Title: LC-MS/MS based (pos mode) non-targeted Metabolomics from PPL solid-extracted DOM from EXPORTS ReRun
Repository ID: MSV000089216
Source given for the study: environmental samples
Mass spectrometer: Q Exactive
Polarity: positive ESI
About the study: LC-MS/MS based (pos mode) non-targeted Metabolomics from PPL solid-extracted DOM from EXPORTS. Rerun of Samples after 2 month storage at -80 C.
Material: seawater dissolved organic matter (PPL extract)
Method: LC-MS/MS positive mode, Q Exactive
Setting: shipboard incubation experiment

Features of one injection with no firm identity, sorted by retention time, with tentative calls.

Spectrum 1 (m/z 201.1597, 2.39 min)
72.045: 9 C3H6NO+
100.112: 55 C6H14N+
114.092: 100 C6H12NO+
131.118: 5 C6H15N2O+
142.123: 31 C8H16NO+
145.065: 5
145.101: 8
155.085: 6
155.975: 29
156.982: 5
159.149: 59 C8H19N2O+
173.096: 8
177.957: 20
201.160: 13 C10H21N2O2+ precursor
ID: C10H21N2O2+; most likely C10H20N2O2 as [M+H]+. No structure assigned. A better scan would help confirm this.

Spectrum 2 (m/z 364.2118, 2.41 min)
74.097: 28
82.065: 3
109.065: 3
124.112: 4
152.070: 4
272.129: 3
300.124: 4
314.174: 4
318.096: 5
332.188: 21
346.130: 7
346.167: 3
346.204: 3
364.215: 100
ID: Best ion formula, uncertain: C20H30NO5+.

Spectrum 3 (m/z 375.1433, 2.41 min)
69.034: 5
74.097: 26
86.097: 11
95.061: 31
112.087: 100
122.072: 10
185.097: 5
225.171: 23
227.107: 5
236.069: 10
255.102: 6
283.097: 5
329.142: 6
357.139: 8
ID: Fragments with one fitting formula: 122.072 C6H8N3+, 112.087 C5H10N3+, 95.061 C5H7N2+, 86.097 C5H12N+, 74.097 C4H12N+.

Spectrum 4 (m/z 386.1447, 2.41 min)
57.070: 10 C4H9+
74.097: 100
95.049: 4
199.073: 4
205.084: 4
243.103: 4 C15H15O3+
287.091: 4
305.102: 6 C16H17O6+
323.111: 4
333.095: 4
336.190: 4
351.105: 5
351.147: 4
369.116: 5
ID: Best ion formula, uncertain: C17H24NO9+. A better scan would help confirm this.

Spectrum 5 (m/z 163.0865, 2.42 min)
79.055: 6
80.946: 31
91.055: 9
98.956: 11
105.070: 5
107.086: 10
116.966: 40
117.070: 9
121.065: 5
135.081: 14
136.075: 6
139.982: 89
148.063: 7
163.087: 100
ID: Best ion formula, uncertain: C9H11N2O+. Some main peaks are unassigned, so the spectrum may be mixed.

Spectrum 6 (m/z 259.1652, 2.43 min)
100.076: 11 C5H10NO+
111.044: 7 C6H7O2+
114.092: 100 C6H12NO+
128.071: 7 C6H10NO2+
129.070: 5 C10H9+
132.103: 5 C6H14NO2+
143.086: 8 C11H11+
157.101: 7
169.100: 4
171.080: 5
185.096: 7
213.091: 10
213.128: 5
214.143: 9 C11H20NO3+
ID: C12H23N2O4+; most likely C12H22N2O4 as [M+H]+. No structure assigned.

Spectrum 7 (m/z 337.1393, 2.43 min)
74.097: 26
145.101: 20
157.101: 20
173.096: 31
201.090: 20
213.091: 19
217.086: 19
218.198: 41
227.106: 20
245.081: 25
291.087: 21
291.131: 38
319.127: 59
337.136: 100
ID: Fragments with one fitting formula: 157.101 C12H13+, 145.101 C11H13+, 74.097 C4H12N+.

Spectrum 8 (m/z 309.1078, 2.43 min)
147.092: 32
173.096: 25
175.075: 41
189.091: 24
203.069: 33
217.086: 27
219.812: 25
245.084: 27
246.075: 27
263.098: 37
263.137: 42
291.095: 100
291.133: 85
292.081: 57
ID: Best ion formula, uncertain: C14H17N2O6+. A better scan would help confirm this.

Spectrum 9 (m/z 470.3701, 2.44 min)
74.097: 93 C4H12N+
96.081: 23 C6H10N+
113.107: 9 C6H13N2+
114.092: 68 C6H12NO+
131.118: 11 C6H15N2O+
209.165: 23 C12H21N2O+
226.191: 11 C12H24N3O+
227.176: 44 C12H23N2O2+
244.201: 18
322.249: 9 C18H32N3O2+
340.260: 15 C18H34N3O3+
357.285: 32
453.342: 8
470.370: 100 C24H48N5O4+ precursor
ID: C24H48N5O4+; most likely C24H47N5O4 as [M+H]+. No structure assigned.
Chance of each structure for C24H47N5O4 [M+H]+: NCCCCCC(=O)NCCCCCC(=O)NCCCCCC(=O)NCCCCCC(N)=O (in silico): 15% | something else: 85%

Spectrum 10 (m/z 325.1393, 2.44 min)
74.097: 65 C4H12N+
147.080: 41 C10H11O+
161.096: 35 C11H13O+
173.096: 50 C12H13O+
189.091: 39 C12H13O2+
191.106: 45
205.085: 37
233.081: 35 C13H13O4+
251.139: 100
262.108: 79 C14H16NO4+
266.163: 66
307.126: 76
310.153: 52
325.137: 94 C15H21N2O6+ precursor
ID: Best ion formula, uncertain: C15H21N2O6+.

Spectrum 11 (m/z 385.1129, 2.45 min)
74.097: 100
83.050: 12 C5H7O+
95.049: 11 C6H7O+
105.070: 12 C8H9+
161.096: 13 C11H13O+
173.096: 11 C12H13O+
189.091: 11 C12H13O2+
201.092: 12 C13H13O2+
203.070: 13
229.085: 11
231.102: 11 C14H15O3+
275.092: 17 C15H15O5+
303.122: 12
321.097: 19 C16H17O7+
ID: C17H21O10+; most likely C17H20O10 as [M+H]+. No structure assigned. A better scan would help confirm this.

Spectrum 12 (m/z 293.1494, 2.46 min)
159.080: 11 C11H11O+
161.096: 9 C11H13O+
173.096: 12 C12H13O+
195.113: 13 C10H15N2O2+
201.089: 13
205.086: 9 C12H13O3+
229.086: 9 C14H13O3+
247.100: 12
248.127: 10
261.124: 9 C14H17N2O3+
265.154: 19
275.100: 14
275.138: 21
293.150: 100 C15H21N2O4+ precursor
ID: Best ion formula, uncertain: C15H21N2O4+.

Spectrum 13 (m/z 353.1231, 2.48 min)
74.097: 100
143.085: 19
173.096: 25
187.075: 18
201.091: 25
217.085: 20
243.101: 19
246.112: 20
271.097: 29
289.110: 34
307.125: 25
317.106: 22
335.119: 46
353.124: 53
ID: Ion formula C17H21O8+; adduct and structure open. A better scan would help confirm this.

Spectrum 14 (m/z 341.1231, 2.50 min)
74.097: 100
145.101: 17 C11H13+
147.080: 20 C10H11O+
159.081: 25 C11H11O+
161.096: 22 C11H13O+
187.111: 18 C13H15O+
189.091: 19 C12H13O2+
191.070: 18 C11H11O3+
217.086: 22 C13H13O3+
231.101: 23 C14H15O3+
259.096: 26 C15H15O4+
277.110: 23
313.104: 20
323.123: 28
ID: Best ion formula, uncertain: C16H21O8+.

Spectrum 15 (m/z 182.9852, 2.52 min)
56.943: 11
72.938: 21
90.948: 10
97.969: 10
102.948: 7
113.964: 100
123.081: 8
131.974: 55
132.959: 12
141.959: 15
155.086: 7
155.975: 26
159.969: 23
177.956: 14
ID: Reads as inorganic or metal-containing ion.

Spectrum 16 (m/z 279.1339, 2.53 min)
111.044: 17 C6H7O2+
124.076: 16 C7H10NO+
159.080: 19 C11H11O+
179.118: 17 C10H15N2O+
187.074: 19
203.118: 35 C12H15N2O+
219.064: 20
233.081: 18 C13H13O4+
233.126: 17
234.112: 20
247.107: 58
261.122: 30
261.160: 17
279.133: 100 C14H19N2O4+ precursor
ID: Best ion formula, uncertain: C14H19N2O4+.

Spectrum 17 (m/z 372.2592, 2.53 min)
57.070: 8 C4H9+
74.097: 100
89.060: 82 C4H9O2+
96.081: 5
114.092: 30
115.095: 11
133.086: 43 C6H13O3+
177.112: 14 C8H17O4+
228.179: 5
291.086: 7
308.114: 6
319.116: 5
327.200: 10
337.089: 6
ID: Best ion formula, uncertain: C16H38NO8+.

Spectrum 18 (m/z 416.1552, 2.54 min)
57.070: 7 C4H9+
74.097: 100
215.106: 3
217.834: 13
275.089: 4
303.339: 3
317.102: 5 C17H17O6+
335.113: 5 C17H19O7+
363.108: 3
381.118: 5 C18H21O9+
ID: Best ion formula, uncertain: C18H26NO10+. This ion alone may not settle the call.

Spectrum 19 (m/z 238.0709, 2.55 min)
98.097: 4
134.060: 6 C8H8NO+
150.092: 4 C9H12NO+
164.107: 16
178.123: 4
192.066: 4 C10H10NO3+
192.102: 14
202.050: 29 C11H8NO3+
206.117: 4
220.060: 65 C11H10NO4+
220.095: 17
220.134: 6
220.966: 4
238.071: 100 C11H12NO5+ precursor
ID: Best ion formula, uncertain: C11H12NO5+.

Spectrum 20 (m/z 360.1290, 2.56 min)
57.071: 12 C4H9+
74.097: 100
83.050: 7 C5H7O+
123.081: 5 C8H11O+
173.096: 6 C12H13O+
218.830: 19
261.113: 6
279.085: 10
297.096: 6
303.333: 5
307.081: 7
307.117: 8
325.089: 9
342.174: 5
ID: Best ion formula, uncertain: C15H22NO9+.

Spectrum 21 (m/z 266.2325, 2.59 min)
57.070: 9 C4H9+
74.097: 100
119.085: 5 C9H11+
162.091: 4
174.091: 5
176.107: 4
192.103: 6
202.088: 4
206.117: 6
220.096: 9
220.134: 5
234.112: 43
248.091: 16
248.127: 14
ID: Best ion formula, uncertain: C13H32NO4+. This spectrum alone may not be enough to confirm it.

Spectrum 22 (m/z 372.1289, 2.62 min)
57.071: 8 C4H9+
74.097: 100
133.101: 4
147.080: 3
175.075: 3
218.212: 11
218.238: 3
262.109: 4
273.111: 4
291.086: 5 C15H15O6+
308.113: 5 C15H18NO6+
309.096: 3
336.107: 5
337.090: 5
ID: Ion formula C16H22NO9+; adduct and structure open. A better scan would help confirm this.

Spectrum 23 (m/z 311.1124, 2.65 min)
74.097: 56
131.085: 55 C10H11+
135.080: 61 C9H11O+
136.076: 94
159.080: 62 C11H11O+
161.096: 84 C11H13O+
177.090: 100
191.070: 60 C11H11O3+
201.090: 87
205.085: 79
219.101: 70
247.097: 91 C14H15O4+
265.115: 64
293.109: 82
ID: C15H19O7+; most likely C15H18O7 as [M+H]+. No structure assigned.

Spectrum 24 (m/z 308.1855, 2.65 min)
74.097: 11 C4H12N+
119.086: 7 C9H11+
124.076: 5 C7H10NO+
152.071: 10 C8H10NO2+
216.102: 8
234.113: 6 C13H16NO3+
244.096: 5
248.093: 6
262.108: 15
262.181: 9 C16H24NO2+
290.103: 12
290.140: 9
290.175: 11 C17H24NO3+
308.185: 100 C17H26NO4+ precursor
ID: C17H26NO4+; most likely C17H25NO4 as [M+H]+. No structure assigned.

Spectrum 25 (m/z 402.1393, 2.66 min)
57.070: 8 C4H9+
74.097: 100
215.108: 4
219.022: 12
229.085: 4
268.977: 18
270.958: 16
275.091: 4
303.086: 5 C16H15O6+
303.123: 4
321.096: 9
339.105: 5
349.090: 4
367.101: 5
ID: Best ion formula, uncertain: C17H24NO10+. This ion alone may not settle the call.

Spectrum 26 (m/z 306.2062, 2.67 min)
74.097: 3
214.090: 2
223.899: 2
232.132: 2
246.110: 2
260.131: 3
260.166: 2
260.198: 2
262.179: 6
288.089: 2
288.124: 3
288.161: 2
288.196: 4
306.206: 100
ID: Ion formula C18H28NO3+; adduct and structure open.

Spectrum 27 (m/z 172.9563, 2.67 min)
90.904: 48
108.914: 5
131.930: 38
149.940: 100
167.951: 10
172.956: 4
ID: Reads as inorganic or metal-containing ion.

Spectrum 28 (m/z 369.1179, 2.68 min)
74.097: 100
159.080: 20 C11H11O+
161.096: 19 C11H13O+
189.090: 29
201.091: 22 C13H13O2+
203.071: 19 C12H11O3+
217.086: 22 C13H13O3+
241.085: 20
259.097: 25 C15H15O4+
277.110: 19
287.094: 21
305.104: 28 C16H17O6+
351.111: 33
369.118: 27 C17H21O9+ precursor
ID: C17H21O9+; most likely C17H20O9 as [M+H]+. No structure assigned.

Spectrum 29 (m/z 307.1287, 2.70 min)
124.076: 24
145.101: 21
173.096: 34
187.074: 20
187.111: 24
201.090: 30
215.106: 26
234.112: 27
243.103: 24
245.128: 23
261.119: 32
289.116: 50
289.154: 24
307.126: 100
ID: Fragments with one fitting formula: 124.076 C7H10NO+.
